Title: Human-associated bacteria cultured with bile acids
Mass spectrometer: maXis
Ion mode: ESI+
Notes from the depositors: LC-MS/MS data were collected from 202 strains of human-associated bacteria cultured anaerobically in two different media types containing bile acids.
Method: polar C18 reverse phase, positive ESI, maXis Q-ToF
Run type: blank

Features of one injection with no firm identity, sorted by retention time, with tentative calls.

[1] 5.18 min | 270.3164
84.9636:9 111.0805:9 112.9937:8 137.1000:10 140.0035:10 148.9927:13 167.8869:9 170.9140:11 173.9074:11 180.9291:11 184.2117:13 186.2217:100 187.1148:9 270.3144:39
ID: Tentative composition C18H40N+.
Structure candidates for C18H39N [M+H]+, most likely first: N,N-dimethylhexadecan-1-amine, CCCCCCCCCCCCCCCCN(C)C (0.07); Octadecylamine, CCCCCCCCCCCCCCCCCCN (0.03); none of these (0.90)
Peak assignments: 186.2217 C12H28N+; 270.3144 C18H40N+ (precursor)

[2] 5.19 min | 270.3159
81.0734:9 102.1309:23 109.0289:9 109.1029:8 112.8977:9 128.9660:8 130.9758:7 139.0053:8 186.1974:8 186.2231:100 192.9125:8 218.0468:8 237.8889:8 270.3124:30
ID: Tentative composition C18H40N+.

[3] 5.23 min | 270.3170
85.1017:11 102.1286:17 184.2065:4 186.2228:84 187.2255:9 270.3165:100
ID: Tentative composition C18H40N+. A better scan would help confirm this.

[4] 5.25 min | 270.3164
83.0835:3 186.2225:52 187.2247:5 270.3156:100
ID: The ion is C18H40N+. Class: Organonitrogen compounds. A better scan would help confirm this.
Peak assignments: 186.2225 C12H28N+; 270.3156 C18H40N+ (precursor)

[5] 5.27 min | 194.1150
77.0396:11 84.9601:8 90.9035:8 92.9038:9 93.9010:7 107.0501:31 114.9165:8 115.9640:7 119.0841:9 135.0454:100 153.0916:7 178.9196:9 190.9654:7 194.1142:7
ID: No formula scored well. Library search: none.

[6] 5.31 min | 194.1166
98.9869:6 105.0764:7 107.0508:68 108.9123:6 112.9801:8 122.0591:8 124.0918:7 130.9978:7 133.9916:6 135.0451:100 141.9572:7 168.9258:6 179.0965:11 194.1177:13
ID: The ion is C11H16NO2+. A better scan would help confirm this.

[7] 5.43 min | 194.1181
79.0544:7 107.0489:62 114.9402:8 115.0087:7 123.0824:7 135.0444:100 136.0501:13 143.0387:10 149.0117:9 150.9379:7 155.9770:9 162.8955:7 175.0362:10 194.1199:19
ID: The ion is C11H16NO2+. A better scan would help confirm this.
Structure candidates for C11H16NO2 [M]+, most likely first: (4-carboxyphenyl)methyl-trimethylazanium, C[N+](C)(C)Cc1ccc(C(=O)O)cc1 (0.24); none of these (0.76)
Peak assignments: 79.0544 C6H7+; 107.0489 C7H7O+; 135.0444 C8H7O2+

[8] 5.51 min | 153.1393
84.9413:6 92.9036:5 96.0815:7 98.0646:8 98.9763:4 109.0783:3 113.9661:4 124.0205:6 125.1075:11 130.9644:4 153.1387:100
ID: Tentative composition C9H17N2+.

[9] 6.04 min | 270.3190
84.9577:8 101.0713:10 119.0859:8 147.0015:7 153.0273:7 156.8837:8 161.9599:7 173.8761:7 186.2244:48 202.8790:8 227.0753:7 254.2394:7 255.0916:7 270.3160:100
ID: No formula scored well. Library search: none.

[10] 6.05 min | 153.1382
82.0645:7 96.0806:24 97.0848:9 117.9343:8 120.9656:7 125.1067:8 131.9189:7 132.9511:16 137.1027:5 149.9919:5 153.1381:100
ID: Tentative composition C9H17N2+.

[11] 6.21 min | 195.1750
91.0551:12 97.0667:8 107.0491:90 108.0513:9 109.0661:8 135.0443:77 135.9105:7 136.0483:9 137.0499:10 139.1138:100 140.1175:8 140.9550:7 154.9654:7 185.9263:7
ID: Likely formula C13H22O ([M+H]+, ion C13H23O+). Much of the strong signal is not assigned to this ion.

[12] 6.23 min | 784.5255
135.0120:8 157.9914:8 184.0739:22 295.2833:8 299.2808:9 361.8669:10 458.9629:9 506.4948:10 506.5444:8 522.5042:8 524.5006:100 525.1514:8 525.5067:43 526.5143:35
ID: Tentatively the lipid SHexCer 33:0;O3 (C39H77NO12S, [M+H]+).
Peak assignments: 135.0120 C4H7O3S+; 157.9914 C5H4NO3S+; 184.0739 C9H12O4+•; 506.4948 C33H64NO2+; 524.5006 C33H66NO3+

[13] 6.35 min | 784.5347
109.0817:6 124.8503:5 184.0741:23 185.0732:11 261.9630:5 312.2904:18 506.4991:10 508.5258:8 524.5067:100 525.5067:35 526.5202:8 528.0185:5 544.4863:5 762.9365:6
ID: Tentatively the lipid PI-Cer 33:0;O3 (C39H78NO12P, [M+H]+).
Peak assignments: 184.0741 C5H15NO4P+; 312.2904 C19H38NO2+; 526.5202 C33H68NO3+; 544.4863 C32H67NO3P+

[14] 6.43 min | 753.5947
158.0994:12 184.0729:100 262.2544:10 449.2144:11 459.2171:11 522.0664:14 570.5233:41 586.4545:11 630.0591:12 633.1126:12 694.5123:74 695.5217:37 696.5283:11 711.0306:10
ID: Tentatively the lipid SM 38:4;O2 (C43H81N2O6P, [M+H]+). A better scan would help confirm this.
Peak assignments: 184.0729 C5H15NO4P+; 262.2544 C18H32N+; 570.5233 C38H68NO2+; 695.5217 C40H74NO6P+•; 696.5283 C40H75NO6P+

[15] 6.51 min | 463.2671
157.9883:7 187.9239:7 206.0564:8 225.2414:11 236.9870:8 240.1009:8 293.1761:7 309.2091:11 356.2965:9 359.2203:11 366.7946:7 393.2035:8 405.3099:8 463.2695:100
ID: Tentative composition C24H40NaO7+. A better scan would help confirm this.

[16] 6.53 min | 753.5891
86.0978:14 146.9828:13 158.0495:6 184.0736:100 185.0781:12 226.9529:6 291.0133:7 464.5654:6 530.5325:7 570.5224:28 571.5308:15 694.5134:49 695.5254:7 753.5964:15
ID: Tentative composition C41H83N2NaO6P+.
Peak assignments: 530.5325 C36H68NO+; 694.5134 C38H74NNaO6P+; 753.5964 C41H83N2NaO6P+ (precursor)

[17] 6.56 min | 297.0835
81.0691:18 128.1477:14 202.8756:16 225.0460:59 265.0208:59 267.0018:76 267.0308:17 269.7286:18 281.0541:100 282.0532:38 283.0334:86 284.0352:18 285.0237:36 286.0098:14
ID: Likely siloxane background ion. A better scan would help confirm this.

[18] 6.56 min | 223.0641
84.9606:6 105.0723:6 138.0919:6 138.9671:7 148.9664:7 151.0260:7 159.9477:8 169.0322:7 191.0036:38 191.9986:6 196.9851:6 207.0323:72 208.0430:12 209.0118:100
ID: Likely metal adduct ion.

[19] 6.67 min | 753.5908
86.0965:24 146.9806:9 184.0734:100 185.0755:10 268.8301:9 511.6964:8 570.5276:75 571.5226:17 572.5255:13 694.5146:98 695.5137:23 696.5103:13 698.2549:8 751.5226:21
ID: Tentative composition C41H83N2NaO6P+.
Peak assignments: 86.0965 C5H12N+; 694.5146 C38H74NNaO6P+; 695.5137 C37H73N2NaO6P+

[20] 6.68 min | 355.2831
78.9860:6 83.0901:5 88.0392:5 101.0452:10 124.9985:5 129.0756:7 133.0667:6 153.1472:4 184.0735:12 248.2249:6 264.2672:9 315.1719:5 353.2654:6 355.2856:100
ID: Small ions: 88.0392 C3H6NO2+. No formula scored well. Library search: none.

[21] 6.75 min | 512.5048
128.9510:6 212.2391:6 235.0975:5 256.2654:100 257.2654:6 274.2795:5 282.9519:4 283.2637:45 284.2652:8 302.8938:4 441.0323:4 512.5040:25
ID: The ion is C32H66NO3+. A better scan would help confirm this.

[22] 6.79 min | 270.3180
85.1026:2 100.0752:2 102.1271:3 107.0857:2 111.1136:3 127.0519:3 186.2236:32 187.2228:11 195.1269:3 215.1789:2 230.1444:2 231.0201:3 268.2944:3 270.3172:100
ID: No formula scored well. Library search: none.

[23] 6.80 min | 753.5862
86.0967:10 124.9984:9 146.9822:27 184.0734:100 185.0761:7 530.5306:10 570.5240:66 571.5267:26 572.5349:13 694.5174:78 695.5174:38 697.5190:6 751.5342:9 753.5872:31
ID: Tentative composition C41H83N2NaO6P+. Class: Sphingolipids.
Peak assignments: 86.0967 C5H12N+; 124.9984 C4HN2O3+; 146.9822 C2H5NaO4P+; 530.5306 C36H68NO+; 694.5174 C38H74NNaO6P+; 753.5872 C41H83N2NaO6P+ (precursor)

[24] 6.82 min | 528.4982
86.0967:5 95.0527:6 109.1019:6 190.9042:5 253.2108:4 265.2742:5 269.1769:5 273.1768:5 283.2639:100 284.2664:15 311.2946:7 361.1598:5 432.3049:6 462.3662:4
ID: Tentative composition C32H66NO4+. Class: Fatty Acyls.
Structure candidates for C32H62O4 [M+NH4]+, most likely first: 4-tetradecanoyloxybutyl tetradecanoate, CCCCCCCCCCCCCC(=O)OCCCCOC(=O)CCCCCCCCCCCCC (0.05); ethyl 12-dodecanoyloxyoctadecanoate, CCCCCCCCCCCC(=O)OC(CCCCCC)CCCCCCCCCCC(=O)OCC (0.05); diundecan-6-yl decanedioate, CCCCCC(CCCCC)OC(=O)CCCCCCCCC(=O)OC(CCCCC)CCCCC (0.04); 5-dodecanoyloxyoctan-4-yl dodecanoate, CCCCCCCCCCCC(=O)OC(CCC)C(CCC)OC(=O)CCCCCCCCCCC (0.03); 1-undecanoyloxydecyl undecanoate, CCCCCCCCCCC(=O)OC(CCCCCCCCC)OC(=O)CCCCCCCCCC (0.03); none of these (0.80)
Peak assignments: 109.1019 C8H13+; 283.2639 C18H35O2+; 311.2946 C20H39O2+

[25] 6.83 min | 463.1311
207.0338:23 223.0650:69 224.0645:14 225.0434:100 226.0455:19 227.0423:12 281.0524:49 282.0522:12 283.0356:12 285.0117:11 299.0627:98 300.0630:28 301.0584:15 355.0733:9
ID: No formula scored well. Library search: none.

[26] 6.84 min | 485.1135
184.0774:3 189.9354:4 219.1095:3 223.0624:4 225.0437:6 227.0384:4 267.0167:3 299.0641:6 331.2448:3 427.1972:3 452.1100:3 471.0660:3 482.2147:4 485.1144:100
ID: Tentative composition C23H21F3N2NaO3S+. Another ion of the same compound would help confirm this.
Peak assignments: 227.0384 C11H6F2N2Na+; 452.1100 C23H21F2NNaO3S+; 485.1144 C23H21F3N2NaO3S+ (precursor)

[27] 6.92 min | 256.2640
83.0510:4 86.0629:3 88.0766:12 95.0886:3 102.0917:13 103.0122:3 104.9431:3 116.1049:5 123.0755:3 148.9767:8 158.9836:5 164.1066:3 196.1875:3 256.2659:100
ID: Small ions: 102.0917 C5H12NO+, 88.0766 C4H10NO+. No formula scored well. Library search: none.

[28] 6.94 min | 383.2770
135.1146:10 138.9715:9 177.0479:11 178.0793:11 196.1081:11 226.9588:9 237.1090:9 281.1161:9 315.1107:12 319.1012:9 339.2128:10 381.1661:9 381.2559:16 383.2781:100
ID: Tentative composition C22H39O5+. A better scan would help confirm this.

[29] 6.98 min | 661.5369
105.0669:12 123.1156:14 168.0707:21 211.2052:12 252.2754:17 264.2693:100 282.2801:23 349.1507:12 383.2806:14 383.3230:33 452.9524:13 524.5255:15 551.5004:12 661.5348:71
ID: Tentatively the lipid HexCer 30:1;O2 (C36H69NO8, [M+NH4]+).

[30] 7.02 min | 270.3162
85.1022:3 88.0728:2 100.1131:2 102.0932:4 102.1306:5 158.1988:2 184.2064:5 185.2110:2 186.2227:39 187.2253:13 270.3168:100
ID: The ion is C18H40N+. Class: Organonitrogen compounds. A better scan would help confirm this.
Peak assignments: 184.2064 C12H26N+; 186.2227 C12H28N+; 270.3168 C18H40N+ (precursor)
